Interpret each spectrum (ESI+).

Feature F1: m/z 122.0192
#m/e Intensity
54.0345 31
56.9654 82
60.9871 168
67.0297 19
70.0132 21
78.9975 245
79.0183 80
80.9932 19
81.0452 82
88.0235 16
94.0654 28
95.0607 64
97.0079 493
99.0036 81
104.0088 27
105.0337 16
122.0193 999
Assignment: Unknown. Eluted at 76 s.

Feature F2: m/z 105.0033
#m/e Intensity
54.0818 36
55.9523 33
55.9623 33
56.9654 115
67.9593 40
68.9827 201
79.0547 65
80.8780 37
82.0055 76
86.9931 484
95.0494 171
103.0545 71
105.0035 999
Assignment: Reads as magnesium adduct ion (MgCH5O4+). This scan alone may not settle the call. Estimated probability 0.90. Eluted at 77 s.

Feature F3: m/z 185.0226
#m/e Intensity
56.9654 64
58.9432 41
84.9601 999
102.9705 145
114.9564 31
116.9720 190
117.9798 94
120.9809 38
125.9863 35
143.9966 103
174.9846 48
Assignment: Likely inorganic or metal-containing ion. Estimated probability 0.80. Eluted at 77 s.

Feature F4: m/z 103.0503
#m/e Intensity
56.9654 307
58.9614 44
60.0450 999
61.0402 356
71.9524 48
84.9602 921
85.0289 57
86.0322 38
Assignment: Neutral losses: C2H2O to 61.0402, HNCO to 60.0450. Low-mass fragments fit 60.0450 C2H6NO+. Eluted at 79 s.

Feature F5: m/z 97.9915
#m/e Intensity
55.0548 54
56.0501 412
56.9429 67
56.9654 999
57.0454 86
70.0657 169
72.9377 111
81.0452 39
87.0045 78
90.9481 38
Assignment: Not annotated. Eluted at 79 s.

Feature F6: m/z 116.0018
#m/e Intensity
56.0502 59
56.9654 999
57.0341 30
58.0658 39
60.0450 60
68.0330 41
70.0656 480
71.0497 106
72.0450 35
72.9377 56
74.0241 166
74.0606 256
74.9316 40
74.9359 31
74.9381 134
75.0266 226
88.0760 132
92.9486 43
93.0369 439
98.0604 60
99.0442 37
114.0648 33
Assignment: Not annotated. Eluted at 79 s.

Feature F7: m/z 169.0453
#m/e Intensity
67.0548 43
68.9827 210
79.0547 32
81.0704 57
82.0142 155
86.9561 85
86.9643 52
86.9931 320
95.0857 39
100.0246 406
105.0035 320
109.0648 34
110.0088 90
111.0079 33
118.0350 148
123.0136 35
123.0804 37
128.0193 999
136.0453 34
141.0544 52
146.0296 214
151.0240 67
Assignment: Reads as magnesium adduct ion (MgC5H9N2O3+). Estimated probability 0.85. Eluted at 80 s.

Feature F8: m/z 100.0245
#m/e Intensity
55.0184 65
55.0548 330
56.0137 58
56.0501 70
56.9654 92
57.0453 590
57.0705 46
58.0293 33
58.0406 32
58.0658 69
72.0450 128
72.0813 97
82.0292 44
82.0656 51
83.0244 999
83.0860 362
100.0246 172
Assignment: No annotation. Eluted at 82 s.

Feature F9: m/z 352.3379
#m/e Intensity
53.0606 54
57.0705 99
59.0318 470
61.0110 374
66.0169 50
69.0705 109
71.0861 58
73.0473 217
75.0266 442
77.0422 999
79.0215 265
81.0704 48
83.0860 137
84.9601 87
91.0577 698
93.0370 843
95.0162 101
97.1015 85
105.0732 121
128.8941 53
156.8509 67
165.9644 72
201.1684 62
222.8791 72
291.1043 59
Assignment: Low-mass fragments fit 97.1015 C7H13+, 83.0860 C6H11+, 71.0861 C5H11+, 69.0705 C5H9+, 57.0705 C4H9+. Eluted at 82 s.

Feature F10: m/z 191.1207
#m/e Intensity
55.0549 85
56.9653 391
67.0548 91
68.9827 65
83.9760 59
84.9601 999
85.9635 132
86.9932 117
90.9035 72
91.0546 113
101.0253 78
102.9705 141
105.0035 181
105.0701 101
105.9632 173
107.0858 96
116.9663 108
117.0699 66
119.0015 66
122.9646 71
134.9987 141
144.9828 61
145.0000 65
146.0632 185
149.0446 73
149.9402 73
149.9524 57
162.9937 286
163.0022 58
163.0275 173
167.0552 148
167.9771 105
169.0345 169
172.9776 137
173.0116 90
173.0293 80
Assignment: Neutral losses: C2H7N to 146.0632. Low-mass fragments fit 55.0549 C4H7+. Eluted at 83 s.

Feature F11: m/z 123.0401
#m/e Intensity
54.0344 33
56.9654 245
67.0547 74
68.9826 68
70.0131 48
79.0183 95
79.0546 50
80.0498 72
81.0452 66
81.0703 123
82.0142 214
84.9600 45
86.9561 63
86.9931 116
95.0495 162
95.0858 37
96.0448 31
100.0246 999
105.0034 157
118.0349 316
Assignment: Reads as magnesium adduct ion (MgC4H7N2O+). Estimated probability 0.92. Eluted at 83 s.

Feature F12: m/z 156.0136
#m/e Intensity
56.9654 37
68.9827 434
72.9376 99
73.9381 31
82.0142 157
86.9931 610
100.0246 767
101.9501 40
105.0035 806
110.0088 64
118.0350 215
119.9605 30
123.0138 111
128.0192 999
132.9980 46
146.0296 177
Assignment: Reads as magnesium adduct ion (MgC4H6NO4+). Estimated probability 0.95. Eluted at 84 s.

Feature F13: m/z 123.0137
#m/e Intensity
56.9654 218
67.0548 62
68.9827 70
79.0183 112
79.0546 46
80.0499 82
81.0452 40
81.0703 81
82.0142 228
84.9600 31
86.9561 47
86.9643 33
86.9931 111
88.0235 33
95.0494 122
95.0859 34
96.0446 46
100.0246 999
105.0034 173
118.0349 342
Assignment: Reads as magnesium adduct ion (MgC2H6NO2Na+). This scan alone may not settle the call. Estimated probability 0.77. Eluted at 84 s.

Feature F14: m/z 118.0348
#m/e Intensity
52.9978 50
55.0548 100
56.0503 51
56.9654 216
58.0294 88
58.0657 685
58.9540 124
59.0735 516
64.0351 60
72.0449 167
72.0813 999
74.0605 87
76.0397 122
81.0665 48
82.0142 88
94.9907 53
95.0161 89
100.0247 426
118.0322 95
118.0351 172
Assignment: Neutral losses: H2O to 100.0247. Low-mass fragments fit 58.0294 C2H4NO+, 56.0503 C3H6N+. Eluted at 84 s.

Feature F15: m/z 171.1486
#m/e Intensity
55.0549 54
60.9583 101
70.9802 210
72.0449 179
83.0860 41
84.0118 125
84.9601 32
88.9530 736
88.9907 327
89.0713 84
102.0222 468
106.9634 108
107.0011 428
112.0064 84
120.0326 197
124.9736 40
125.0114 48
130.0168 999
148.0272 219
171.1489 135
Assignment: Best ion formula, uncertain: C9H19N2O+. This scan alone may not settle the call. Much of the strong signal is not assigned to this ion. Eluted at 84 s.

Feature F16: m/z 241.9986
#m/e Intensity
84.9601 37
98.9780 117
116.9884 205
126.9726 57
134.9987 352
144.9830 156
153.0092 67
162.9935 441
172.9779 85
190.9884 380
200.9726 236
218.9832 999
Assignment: Likely inorganic or metal-containing ion. This scan alone may not settle the call. Estimated probability 0.78. Eluted at 85 s.

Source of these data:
Species: Arabidopsis thaliana
Acquired on: Q Exactive
Preparation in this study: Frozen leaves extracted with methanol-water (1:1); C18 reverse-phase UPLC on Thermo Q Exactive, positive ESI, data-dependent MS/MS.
Setting: ambient light
Method: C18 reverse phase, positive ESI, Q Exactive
Treatment: wounding
Extract: methanol-water (1:1)
Genotype: wild type (Col)
Material: leaves
Time: 1 h after wounding
Dataset: Athaliana WT mutant 0-6h positive mode
